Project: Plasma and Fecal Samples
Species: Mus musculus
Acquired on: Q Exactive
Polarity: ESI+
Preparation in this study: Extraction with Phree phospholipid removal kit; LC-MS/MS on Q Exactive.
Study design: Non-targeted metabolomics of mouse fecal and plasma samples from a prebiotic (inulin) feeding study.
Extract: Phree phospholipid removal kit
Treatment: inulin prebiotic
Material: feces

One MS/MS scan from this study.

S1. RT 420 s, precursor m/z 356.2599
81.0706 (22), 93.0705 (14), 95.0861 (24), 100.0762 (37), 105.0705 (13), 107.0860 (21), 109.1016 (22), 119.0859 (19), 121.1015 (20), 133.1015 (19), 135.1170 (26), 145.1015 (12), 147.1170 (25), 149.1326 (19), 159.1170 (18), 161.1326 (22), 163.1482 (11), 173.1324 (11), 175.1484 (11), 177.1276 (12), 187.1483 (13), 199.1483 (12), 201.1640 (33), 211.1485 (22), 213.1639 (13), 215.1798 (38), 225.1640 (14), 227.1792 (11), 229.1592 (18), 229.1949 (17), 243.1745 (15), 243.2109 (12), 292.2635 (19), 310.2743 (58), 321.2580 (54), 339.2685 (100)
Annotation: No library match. Formula: undetermined. Low-mass fragments fit 173.1324 C13H17+, 163.1482 C12H19+, 161.1326 C12H17+, 159.1170 C12H15+, 149.1326 C11H17+, 147.1170 C11H15+, 145.1015 C11H13+, 135.1170 C10H15+, 133.1015 C10H13+, 121.1015 C9H13+, 119.0859 C9H11+, 109.1016 C8H13+, 107.0860 C8H11+, 105.0705 C8H9+, 100.0762 C5H10NO+, 95.0861 C7H11+, 93.0705 C7H9+, 81.0706 C6H9+.
